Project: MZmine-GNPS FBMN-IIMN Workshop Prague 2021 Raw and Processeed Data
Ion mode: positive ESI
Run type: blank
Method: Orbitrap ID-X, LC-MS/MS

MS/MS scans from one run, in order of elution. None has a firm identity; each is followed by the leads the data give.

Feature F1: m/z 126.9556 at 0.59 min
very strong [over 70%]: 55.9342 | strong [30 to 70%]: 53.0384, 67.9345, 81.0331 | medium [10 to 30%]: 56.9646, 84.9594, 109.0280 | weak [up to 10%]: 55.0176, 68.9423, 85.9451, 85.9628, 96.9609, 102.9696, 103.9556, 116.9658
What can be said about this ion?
Likely inorganic or metal-containing ion. A better scan would help confirm this. (p = 0.78)

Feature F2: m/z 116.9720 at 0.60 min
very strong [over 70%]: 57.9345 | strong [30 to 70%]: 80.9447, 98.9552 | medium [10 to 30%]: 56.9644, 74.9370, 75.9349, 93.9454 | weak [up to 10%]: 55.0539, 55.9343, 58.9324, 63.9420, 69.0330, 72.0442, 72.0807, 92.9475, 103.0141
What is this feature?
Likely inorganic or metal-containing ion. (p = 0.80)

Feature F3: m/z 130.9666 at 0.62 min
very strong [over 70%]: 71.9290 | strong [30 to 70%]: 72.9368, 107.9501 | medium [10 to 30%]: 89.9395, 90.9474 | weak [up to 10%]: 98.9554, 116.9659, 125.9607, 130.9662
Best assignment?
Likely inorganic or metal-containing ion. (p = 0.80)

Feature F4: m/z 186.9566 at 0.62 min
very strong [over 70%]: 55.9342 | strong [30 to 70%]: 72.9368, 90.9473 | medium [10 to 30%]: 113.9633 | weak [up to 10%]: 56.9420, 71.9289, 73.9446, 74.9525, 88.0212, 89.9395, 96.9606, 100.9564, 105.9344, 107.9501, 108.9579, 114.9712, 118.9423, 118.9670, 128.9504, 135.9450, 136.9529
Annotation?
Likely inorganic or metal-containing ion. (p = 0.80)

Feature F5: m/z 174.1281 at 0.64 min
very strong [over 70%]: 55.9341, 118.0647 [C8H8N+ (loss of C4H8)], 132.0804 [C9H10N+ (loss of C3H6)] | strong [30 to 70%]: 56.9346, 72.9367, 106.0646 [C7H8N+ (loss of C5H8)], 144.0805 [C10H10N+ (loss of C2H6)], 145.0884 [C10H11N+•], 174.1275 [precursor] | medium [10 to 30%]: 57.0696 [C4H9+], 73.9373, 90.9472, 91.0538 [C7H7+ (loss of C5H9N)], 91.9480, 117.0573 [C8H7N+•], 130.0649 [C9H8N+ (loss of C3H8)], 131.0725 [C9H9N+•], 158.0958 [C11H12N+ (loss of CH4)], 159.1037 [C11H13N+•] | weak [up to 10%]: 73.0282, 105.0694 [C8H9+ (loss of C4H7N)], 107.9504
What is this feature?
C12H16N+; most likely C12H15N as [M+H]+. No structure assigned. (p = 0.80).
Possible structures for C12H15N [M+H]+ (probability): 2,2,4-Trimethyl-1,2-dihydroquinoline, CC1=CC(C)(C)Nc2ccccc21 46%; 2,2,3-trimethyl-1H-quinoline, CC1=Cc2ccccc2NC1(C)C 6%; other 48%

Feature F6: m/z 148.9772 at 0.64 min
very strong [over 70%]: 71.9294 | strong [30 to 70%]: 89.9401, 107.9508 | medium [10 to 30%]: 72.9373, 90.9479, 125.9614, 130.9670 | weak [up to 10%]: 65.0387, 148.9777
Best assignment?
Likely inorganic or metal-containing ion. (p = 0.80)

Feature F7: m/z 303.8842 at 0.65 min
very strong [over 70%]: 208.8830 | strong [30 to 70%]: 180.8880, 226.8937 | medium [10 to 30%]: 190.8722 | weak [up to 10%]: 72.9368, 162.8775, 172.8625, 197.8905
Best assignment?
Likely inorganic or metal-containing ion. (p = 0.80)

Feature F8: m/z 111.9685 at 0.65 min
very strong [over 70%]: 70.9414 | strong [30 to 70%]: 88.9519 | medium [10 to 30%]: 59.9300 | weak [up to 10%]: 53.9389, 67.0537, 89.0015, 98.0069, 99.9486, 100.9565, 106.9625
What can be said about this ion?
Likely inorganic or metal-containing ion. (p = 0.80)

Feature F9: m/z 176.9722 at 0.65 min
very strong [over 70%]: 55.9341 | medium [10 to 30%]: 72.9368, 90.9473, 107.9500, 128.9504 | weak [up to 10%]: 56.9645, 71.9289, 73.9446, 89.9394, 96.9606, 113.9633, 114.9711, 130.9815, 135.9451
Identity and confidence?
Likely inorganic or metal-containing ion. (p = 0.80)

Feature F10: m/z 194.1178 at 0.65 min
very strong [over 70%]: 135.0437 [C8H7O2+ (loss of C3H9N)] | strong [30 to 70%]: 58.0649 [C3H8N+], 107.0488 [C7H7O+ (loss of C4H9NO)] | medium [10 to 30%]: 82.9327 | weak [up to 10%]: 59.0094, 59.0727, 114.9710, 118.9542, 128.9862, 142.9780, 174.0276, 190.7980
Which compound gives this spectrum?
Tentatively (4-carboxyphenyl)methyl-trimethylazanium, C[N+](C)(C)Cc1ccc(C(=O)O)cc1 or a related isomer (C11H16NO2, [M]+). (p = 0.52).
Possible structures for C11H16NO2 [M]+ (probability): (4-carboxyphenyl)methyl-trimethylazanium, C[N+](C)(C)Cc1ccc(C(=O)O)cc1 44%; (3-carboxyphenyl)methyl-trimethylazanium, C[N+](C)(C)Cc1cccc(C(=O)O)c1 6%; other 50%

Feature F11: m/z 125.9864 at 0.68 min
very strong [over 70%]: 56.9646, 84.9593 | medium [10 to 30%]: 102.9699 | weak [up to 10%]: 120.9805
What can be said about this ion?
Probably not a sample metabolite as such: calcium adduct ion, CaC3H4NO2+. (p = 0.65)

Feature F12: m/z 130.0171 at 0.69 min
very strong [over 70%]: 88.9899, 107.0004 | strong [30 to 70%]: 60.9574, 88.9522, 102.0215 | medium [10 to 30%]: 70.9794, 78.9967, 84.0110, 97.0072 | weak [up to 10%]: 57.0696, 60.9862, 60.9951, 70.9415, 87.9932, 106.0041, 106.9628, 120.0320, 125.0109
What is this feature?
Losses from the precursor: CO to 102.0215, CH2O2 to 84.0110.

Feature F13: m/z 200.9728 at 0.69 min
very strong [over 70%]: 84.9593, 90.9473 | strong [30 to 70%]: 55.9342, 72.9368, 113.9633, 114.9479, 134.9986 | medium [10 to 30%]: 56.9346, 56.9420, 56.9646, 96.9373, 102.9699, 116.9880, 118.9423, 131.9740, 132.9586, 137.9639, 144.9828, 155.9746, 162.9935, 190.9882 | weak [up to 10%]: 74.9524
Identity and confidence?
Likely inorganic or metal-containing ion. (p = 0.80)

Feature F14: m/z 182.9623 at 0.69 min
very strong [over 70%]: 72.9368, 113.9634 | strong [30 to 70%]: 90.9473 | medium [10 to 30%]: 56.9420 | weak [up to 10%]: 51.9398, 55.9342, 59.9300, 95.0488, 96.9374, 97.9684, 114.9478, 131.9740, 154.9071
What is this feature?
Likely inorganic or metal-containing ion. (p = 0.80)

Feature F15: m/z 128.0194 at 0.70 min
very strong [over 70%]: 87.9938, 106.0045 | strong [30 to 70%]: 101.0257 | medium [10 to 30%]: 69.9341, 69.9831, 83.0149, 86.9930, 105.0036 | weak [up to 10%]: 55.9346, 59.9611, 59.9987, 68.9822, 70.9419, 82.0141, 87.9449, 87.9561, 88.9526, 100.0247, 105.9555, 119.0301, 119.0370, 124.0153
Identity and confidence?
Probably not a sample metabolite as such: magnesium adduct ion, MgC3H6NO3+. A better scan would help confirm this. (p = 0.71)

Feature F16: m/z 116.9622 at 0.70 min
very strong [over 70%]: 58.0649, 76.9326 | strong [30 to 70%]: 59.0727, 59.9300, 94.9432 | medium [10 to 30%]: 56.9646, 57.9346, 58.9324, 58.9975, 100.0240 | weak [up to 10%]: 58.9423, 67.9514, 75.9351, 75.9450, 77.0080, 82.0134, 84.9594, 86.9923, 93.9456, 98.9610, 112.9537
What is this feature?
Likely inorganic or metal-containing ion. (p = 0.80)

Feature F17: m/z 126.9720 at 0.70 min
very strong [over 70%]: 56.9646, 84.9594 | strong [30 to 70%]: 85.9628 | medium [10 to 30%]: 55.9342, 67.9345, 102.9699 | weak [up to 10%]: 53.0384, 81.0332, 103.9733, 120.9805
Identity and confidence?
Likely inorganic or metal-containing ion. (p = 0.80)

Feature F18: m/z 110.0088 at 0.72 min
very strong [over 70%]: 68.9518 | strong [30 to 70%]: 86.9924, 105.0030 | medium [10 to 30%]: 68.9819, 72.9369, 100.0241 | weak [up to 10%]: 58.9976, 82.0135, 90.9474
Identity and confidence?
Probably not a sample metabolite as such: magnesium adduct ion, MgC3H4NO2+. A better scan would help confirm this. (p = 0.95)

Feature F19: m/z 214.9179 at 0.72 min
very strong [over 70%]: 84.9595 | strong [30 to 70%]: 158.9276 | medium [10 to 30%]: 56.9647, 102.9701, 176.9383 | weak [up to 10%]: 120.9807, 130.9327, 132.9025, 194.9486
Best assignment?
Likely inorganic or metal-containing ion. (p = 0.80)

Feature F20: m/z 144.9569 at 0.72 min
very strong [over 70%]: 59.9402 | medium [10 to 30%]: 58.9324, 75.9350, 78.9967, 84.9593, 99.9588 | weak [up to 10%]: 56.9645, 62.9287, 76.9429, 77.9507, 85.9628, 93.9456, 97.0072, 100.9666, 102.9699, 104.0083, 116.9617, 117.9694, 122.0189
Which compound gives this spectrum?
Likely inorganic or metal-containing ion. (p = 0.80)

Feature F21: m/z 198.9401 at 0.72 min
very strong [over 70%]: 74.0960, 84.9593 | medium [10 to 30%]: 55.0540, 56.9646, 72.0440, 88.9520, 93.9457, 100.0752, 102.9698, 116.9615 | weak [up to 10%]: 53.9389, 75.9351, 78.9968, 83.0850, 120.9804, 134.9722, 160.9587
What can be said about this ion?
No confident match or formula.

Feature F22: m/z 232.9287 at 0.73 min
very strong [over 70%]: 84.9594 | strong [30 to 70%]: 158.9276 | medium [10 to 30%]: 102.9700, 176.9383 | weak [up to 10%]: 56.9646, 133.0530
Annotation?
Likely inorganic or metal-containing ion. (p = 0.80)
